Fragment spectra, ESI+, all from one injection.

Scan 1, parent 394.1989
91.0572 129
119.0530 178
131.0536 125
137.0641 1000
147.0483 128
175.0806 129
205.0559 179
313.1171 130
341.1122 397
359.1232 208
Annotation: Ion formula C19H28N3O6+; adduct and structure open. This scan alone may not settle the call. Some main peaks are unassigned, so the spectrum may be mixed. tR 260 s.

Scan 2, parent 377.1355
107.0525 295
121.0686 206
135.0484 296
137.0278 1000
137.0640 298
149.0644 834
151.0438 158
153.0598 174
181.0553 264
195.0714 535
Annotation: Candidate ion formulas, none certain: C19H22FN2O3S+ 0.54. The first would be C19H21FN2O3S as [M+H]+. Assuming C19H22FN2O3S+: fragments: 151.0438 C5H11O3S+, 149.0644 C6H13O2S+, 137.0640 C5H13O2S+, 137.0278 C4H9O3S+, 135.0484 C5H11O2S+, 121.0686 C5H13OS+, 107.0525 C4H11OS+. tR 262 s.

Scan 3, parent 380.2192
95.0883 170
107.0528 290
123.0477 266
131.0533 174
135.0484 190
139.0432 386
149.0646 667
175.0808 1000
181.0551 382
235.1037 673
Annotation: Tentative composition C19H30N3O5+. This scan alone may not settle the call. Some main peaks are unassigned, so the spectrum may be mixed. tR 262 s.

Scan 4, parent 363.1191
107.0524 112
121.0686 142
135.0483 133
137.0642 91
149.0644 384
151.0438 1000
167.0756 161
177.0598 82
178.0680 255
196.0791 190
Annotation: Candidate ion formulas, none certain: C18H20FN2O3S+ 0.71. The first would be C18H19FN2O3S as [M+H]+. Assuming C18H20FN2O3S+: peaks explained: 196.0791 C10H14NOS+, 151.0438 C5H11O3S+, 149.0644 C6H13O2S+, 137.0642 C5H13O2S+, 135.0483 C5H11O2S+, 121.0686 C5H13OS+, 107.0524 C4H11OS+. tR 266 s.

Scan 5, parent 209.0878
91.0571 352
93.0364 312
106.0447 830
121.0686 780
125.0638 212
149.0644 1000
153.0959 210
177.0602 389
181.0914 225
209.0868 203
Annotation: Mass differences fit CO to 181.0914, CH4O to 177.0602. tR 276 s.

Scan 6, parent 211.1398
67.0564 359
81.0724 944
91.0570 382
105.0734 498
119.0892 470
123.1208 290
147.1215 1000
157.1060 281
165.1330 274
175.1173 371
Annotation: Mass differences fit 2 H2O to 175.1173, CH2O2 to 165.1330. tR 280 s.

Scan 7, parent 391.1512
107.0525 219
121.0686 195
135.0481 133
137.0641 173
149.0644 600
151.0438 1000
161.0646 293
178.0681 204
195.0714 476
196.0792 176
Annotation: Candidate ion formulas, none certain: C20H24FN2O3S+ 0.46. tR 281 s.

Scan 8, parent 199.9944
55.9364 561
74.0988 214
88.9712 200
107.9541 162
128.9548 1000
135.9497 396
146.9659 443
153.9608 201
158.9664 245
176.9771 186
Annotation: Likely inorganic or metal-containing ion. Confidence 0.80. tR 286 s.

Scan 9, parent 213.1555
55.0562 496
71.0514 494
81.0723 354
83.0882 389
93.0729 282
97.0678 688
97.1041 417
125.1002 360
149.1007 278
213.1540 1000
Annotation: Unknown. tR 288 s.

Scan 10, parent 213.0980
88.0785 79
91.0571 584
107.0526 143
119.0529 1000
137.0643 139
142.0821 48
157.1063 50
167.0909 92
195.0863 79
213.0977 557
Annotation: Tentative composition C8H13N4O3+. The call may need more than this one scan. Some main peaks are unassigned, so the spectrum may be mixed. tR 293 s.

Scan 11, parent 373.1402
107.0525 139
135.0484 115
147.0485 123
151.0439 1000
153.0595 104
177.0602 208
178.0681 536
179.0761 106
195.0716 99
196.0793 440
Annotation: Candidate ion formulas, none certain: C20H22FN2O2S+ 0.14. tR 301 s.

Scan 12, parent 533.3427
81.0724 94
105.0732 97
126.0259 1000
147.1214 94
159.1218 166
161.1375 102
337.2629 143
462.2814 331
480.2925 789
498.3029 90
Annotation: Candidate ion formulas, none certain: C30H49N2O4S+ 0.12. tR 307 s.

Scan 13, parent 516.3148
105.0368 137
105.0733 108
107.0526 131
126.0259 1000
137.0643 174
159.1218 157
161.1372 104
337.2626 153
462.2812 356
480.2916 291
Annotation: Mass differences fit 2 H2O to 480.2916, 3 H2O to 462.2812. tR 311 s.

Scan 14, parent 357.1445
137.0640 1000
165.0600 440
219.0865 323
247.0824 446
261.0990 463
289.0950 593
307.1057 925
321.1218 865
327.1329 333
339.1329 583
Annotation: Tentative composition C17H22N2NaO5+. This ion alone may not settle the call. Confidence 0.66. tR 311 s.
Peak assignments: m/z 219.0865 C10H14NNaO3+•; m/z 247.0824 C11H14NNaO4+•; m/z 327.1329 C16H20N2NaO4+ (loss of CH2O); m/z 339.1329 C17H20N2NaO4+ (loss of H2O)

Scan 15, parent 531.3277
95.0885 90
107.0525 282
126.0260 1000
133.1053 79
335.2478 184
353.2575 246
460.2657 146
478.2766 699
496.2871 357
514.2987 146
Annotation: Mass differences fit NH3 to 514.2987. Candidate ion formulas, none certain: C30H47N2O4S+ 0.65. Assuming C30H47N2O4S+: peaks explained: 514.2987 C30H44NO4S+, 496.2871 C30H42NO3S+, 478.2766 C30H40NO2S+, 335.2478 C23H31N2+, 133.1053 C7H17S+, 107.0525 C4H11OS+. tR 312 s.

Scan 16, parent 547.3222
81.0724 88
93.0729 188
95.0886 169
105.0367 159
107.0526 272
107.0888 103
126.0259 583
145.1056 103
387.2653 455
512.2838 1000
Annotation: Mass differences fit H2O + NH3 to 512.2838. Candidate ion formulas, none certain: C30H47N2O5S+ 0.14. tR 313 s.

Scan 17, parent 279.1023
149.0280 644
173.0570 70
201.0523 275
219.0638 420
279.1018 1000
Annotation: [M+H]+ of C10H18N2O5S; a weak lead is gamma-Glutamylmethionine, CSCCC(NC(=O)CCC(N)C(=O)O)C(=O)O or something close to it. The call may need more than this one scan. Confidence 0.58. tR 319 s.
Chance of each structure for C10H18N2O5S [M+H]+: 0.42 gamma-Glutamylmethionine, CSCCC(NC(=O)CCC(N)C(=O)O)C(=O)O; 0.58 not listed
Peak assignments: m/z 149.0280 C5H9O3S+; m/z 173.0570 C6H9N2O4+; m/z 201.0523 C7H9N2O5+ (loss of C3H10S); m/z 279.1018 precursor

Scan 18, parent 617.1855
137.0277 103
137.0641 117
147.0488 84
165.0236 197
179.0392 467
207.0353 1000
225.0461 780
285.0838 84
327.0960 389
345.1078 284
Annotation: Likely siloxane background ion. Confidence 0.95. tR 324 s.

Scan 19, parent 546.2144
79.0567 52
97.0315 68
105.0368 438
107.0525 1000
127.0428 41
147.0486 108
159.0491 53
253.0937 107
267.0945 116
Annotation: No confident match or formula. tR 325 s.

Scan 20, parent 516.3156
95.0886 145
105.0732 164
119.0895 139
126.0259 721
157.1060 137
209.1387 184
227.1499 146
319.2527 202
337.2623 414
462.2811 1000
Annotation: Mass differences fit 3 H2O to 462.2811. tR 332 s.

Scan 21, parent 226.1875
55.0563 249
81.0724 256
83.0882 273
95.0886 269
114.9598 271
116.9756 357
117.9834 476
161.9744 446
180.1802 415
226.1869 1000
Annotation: Unassigned. tR 333 s.

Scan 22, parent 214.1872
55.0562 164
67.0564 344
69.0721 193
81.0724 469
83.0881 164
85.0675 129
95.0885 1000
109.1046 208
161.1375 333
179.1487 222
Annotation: Mass differences fit H2O + NH3 to 179.1487. tR 340 s.

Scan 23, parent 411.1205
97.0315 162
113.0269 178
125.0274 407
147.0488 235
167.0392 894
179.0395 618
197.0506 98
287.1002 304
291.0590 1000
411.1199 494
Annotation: Candidate ion formulas, none certain: C13H23N4O9S+ 0.10. tR 343 s.

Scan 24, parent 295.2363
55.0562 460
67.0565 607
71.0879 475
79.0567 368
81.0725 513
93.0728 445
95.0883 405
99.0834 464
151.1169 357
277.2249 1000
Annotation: Mass differences fit H2O to 277.2249. tR 344 s.

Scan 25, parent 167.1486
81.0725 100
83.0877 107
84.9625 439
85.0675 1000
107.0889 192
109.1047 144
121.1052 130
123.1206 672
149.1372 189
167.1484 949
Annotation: Mass differences fit H2O to 149.1372, C2H6O to 121.1052. tR 346 s.

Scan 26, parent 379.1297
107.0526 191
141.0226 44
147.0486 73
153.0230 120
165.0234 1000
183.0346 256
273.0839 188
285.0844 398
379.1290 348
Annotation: Candidate ion formulas, none certain: C13H23N4O7S+ 0.11. tR 350 s.

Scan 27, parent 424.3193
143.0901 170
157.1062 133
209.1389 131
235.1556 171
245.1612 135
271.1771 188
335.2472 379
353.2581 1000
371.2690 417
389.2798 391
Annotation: Mass differences fit H2O + NH3 to 389.2798. Candidate ion formulas, none certain: C23H42N3O4+ 0.54. The first would be C23H41N3O4 as [M+H]+. Assuming C23H42N3O4+: peaks explained: 389.2798 C23H37N2O3+, 371.2690 C23H35N2O2+, 353.2581 C23H33N2O+. tR 353 s.

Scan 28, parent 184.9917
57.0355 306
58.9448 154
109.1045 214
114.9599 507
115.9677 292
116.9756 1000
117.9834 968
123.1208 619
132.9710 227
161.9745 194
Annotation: Likely inorganic or metal-containing ion. Confidence 0.80. tR 354 s.

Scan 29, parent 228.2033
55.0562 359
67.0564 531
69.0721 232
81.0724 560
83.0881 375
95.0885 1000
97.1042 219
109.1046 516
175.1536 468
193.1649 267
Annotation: Mass differences fit H2O + NH3 to 193.1649. tR 361 s.

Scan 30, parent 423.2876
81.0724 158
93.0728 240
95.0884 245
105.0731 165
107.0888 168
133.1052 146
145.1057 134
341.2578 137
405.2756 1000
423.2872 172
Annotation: Mass differences fit H2O to 405.2756. Candidate ion formulas, none certain: C23H39N2O5+ 0.60. The first would be C23H38N2O5 as [M+H]+. tR 362 s.

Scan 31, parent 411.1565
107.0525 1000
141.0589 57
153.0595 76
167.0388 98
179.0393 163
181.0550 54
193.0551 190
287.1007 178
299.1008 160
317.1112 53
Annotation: Candidate ion formulas, none certain: C14H27N4O8S+ 0.10. tR 363 s.

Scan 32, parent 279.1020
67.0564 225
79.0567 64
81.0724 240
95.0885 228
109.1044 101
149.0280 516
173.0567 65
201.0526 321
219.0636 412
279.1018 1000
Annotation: Tentative composition C10H19N2O5S+. The call may need more than this one scan. tR 363 s.

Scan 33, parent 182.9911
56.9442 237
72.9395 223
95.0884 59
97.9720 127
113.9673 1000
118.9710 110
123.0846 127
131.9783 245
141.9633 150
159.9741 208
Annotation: Likely inorganic or metal-containing ion. Confidence 0.80. tR 364 s.

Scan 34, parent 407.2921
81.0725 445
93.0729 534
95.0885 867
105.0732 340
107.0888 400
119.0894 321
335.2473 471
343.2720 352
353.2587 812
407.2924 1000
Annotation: Tentative composition C23H39N2O4+. This ion alone may not settle the call. Some main peaks are unassigned, so the spectrum may be mixed. tR 368 s.

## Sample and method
Organism: Mus musculus
Acquired on: Q Exactive
Dataset: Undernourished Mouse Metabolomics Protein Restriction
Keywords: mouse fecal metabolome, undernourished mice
